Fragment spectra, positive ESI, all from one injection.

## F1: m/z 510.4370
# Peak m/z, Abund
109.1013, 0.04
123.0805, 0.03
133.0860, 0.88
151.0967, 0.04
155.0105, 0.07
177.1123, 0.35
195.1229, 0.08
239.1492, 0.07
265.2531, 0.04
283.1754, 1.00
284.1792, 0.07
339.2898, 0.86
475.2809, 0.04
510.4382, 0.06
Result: Likely formula C27H56O7 ([M+NH4]+, ion C27H60NO7+). This scan alone may not settle the call. (p = 0.85). It comes off at 8.1 min.
Annotated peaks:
  195.1229: C8H19O5+
  239.1492: C10H23O6+
  265.2531: C18H33O+
  283.1754: C12H27O7+
  510.4382: C27H60NO7+ precursor
Structure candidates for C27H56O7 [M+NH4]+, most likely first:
  CCCCCCCCCCCCCCCOCCOCCOCCOCCOCCOCCO: 0.27
  CCCCCCCCCCCCCC(C)OCCOCCOCCOCCOCCOCCO (in silico): 0.04
  other: 0.69

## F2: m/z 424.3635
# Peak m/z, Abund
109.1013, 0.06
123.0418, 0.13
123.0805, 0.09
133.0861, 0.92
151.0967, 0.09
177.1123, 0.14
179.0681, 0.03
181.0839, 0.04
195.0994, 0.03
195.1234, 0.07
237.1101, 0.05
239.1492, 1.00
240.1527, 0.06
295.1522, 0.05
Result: [M+NH4]+ of C22H46O6; probably Laureth-5, CCCCCCCCCCCCOCCOCCOCCOCCOCCO or a near isomer. Class: Organooxygen compounds. (p = 0.78). It comes off at 7.8 min.
Annotated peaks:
  109.1013: C8H13+
  123.0805: C8H11O+
  151.0967: C6H15O4+
  195.1234: C8H19O5+
  239.1492: C10H23O6+
Structure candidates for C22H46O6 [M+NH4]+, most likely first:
  Laureth-5, CCCCCCCCCCCCOCCOCCOCCOCCOCCO: 0.43
  CCCCCCCCCCC(C)OCCOCCOCCOCCOCCO: 0.17
  CCCCCCCCCC(CC)OCCOCCOCCOCCOCCO: 0.04
  CCCCCCCC(CCCC)OCCOCCOCCOCCOCCO: 0.03
  other: 0.33

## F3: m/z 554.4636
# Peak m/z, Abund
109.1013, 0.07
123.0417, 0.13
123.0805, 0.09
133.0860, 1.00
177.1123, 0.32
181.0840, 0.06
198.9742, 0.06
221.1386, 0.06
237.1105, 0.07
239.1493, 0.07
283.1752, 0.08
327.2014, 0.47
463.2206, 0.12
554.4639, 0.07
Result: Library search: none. Formula: undetermined. Fragments with one fitting formula: 133.0860 C6H13O3+, 123.0805 C8H11O+, 109.1013 C8H13+. Possible markers: 133.0860 (polyethylene glycol unit). It comes off at 8.0 min.

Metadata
Organism: Streptomyces sp. CF124
Acquired on: Q Exactive
Study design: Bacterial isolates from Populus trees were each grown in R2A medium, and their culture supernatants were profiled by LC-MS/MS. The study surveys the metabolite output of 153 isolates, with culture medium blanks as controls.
Strain: Streptomyces sp. CF124
Method: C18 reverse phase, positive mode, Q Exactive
Extract: methanol-water (1:1)
Medium: R2A
Material: culture supernatant
Title: Populus trees 153 microbial isolates
MassIVE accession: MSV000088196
